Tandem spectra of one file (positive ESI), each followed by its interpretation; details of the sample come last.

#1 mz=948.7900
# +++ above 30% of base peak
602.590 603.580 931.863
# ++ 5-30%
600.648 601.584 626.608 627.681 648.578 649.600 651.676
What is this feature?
Best ion formula, uncertain: C61H104NO6+. What was isolated is the M+2 isotope of that ion. Retention 4110 s.

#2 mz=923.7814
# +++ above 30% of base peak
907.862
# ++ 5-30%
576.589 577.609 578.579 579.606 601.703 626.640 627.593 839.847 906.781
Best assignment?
Best ion formula, uncertain: C59H104NO6+. What was isolated is the M+1 isotope of that ion. Retention 4111 s.

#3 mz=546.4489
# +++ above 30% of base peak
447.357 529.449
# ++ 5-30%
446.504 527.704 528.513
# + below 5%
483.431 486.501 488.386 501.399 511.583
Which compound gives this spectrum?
Best ion formula, uncertain: C34H60NO4+. Some main peaks are unassigned, so the spectrum may be mixed. Retention 4112 s.

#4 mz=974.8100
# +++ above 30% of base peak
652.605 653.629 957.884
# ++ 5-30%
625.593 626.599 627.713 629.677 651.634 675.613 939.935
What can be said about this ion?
Best ion formula, uncertain: C63H108NO6+. Retention 4119 s.

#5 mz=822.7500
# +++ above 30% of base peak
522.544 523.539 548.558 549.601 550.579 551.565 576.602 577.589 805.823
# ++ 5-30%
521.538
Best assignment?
Best ion formula, uncertain: C51H100NO6+. Retention 4122 s.

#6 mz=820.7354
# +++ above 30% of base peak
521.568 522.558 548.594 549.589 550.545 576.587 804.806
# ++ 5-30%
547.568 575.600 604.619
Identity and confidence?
The ion is C51H98NO6+. This scan alone may not settle the call. Retention 4126 s.

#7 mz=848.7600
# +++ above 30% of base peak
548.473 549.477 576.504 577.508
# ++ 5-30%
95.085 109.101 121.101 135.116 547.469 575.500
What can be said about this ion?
Best ion formula, uncertain: C53H100NO6+. What was isolated is the M+2 isotope of that ion. Retention 4126 s.

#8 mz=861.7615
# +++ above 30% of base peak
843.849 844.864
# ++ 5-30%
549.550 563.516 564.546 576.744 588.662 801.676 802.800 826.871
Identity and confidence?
The ion is C53H101N2O6+. Another ion of the same compound would help confirm this. Retention 4127 s.

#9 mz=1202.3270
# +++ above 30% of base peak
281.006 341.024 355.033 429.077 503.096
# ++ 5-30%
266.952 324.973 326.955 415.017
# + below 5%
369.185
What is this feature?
Reads as siloxane background ion. This scan alone may not settle the call. Retention 4129 s.

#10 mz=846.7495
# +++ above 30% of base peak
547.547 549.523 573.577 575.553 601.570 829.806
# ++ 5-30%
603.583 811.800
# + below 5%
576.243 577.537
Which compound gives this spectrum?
Best ion formula, uncertain: C53H100NO6+. This scan alone may not settle the call. Retention 4134 s.

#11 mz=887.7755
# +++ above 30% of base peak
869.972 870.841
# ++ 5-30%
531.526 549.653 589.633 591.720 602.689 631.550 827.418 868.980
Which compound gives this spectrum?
The ion is C55H103N2O6+. Another ion of the same compound would help confirm this. Retention 4135 s.

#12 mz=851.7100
# +++ above 30% of base peak
569.488 [C36H66NaO3+] 571.515 595.507 [C40H67O3+] 597.519 [C38H70NaO3+] 623.555 [C37H76NaO5+]
# ++ 5-30%
547.502 549.524 [C36H69O3+] 573.535 575.570 [C37H76NaO2+]
# + below 5%
601.566
Identity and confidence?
Ion C53H96NaO6+, likely [M+Na]+ of C53H96O6; structure open. This scan alone may not settle the call. Retention 4138 s.

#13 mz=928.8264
# +++ above 30% of base peak
928.838 [precursor]
# ++ 5-30%
623.610 [C44H79O+] 624.583 [C43H76O2+•] 645.554 646.532 647.560 [C41H75O5+] 648.589 [C41H78NO4+]
# + below 5%
598.562 671.651 [C42H87O5+] 672.596
Annotation?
Best ion formula, uncertain: C59H110NO6+. Retention 4139 s.

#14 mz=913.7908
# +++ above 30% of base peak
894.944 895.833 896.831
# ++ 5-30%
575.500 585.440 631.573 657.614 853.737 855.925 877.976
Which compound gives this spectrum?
Best ion formula, uncertain: C57H105N2O6+. Another ion of the same compound would help confirm this. Retention 4141 s.

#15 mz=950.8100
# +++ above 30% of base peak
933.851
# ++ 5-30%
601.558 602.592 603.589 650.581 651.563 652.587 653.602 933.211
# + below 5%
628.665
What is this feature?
Best ion formula, uncertain: C59H109NNaO6+. Another ion of the same compound would help confirm this. Some main peaks are unassigned, so the spectrum may be mixed. Retention 4142 s.

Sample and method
Species: Mus musculus
Acquired on: LTQ Orbitrap Velos
Study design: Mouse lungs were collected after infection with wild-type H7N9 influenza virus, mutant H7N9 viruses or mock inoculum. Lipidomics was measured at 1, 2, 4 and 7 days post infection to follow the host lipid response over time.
This injection: method: lipidomics LC-MS/MS positive mode, LTQ Orbitrap Velos; time: 4 days; material: lung
Dataset: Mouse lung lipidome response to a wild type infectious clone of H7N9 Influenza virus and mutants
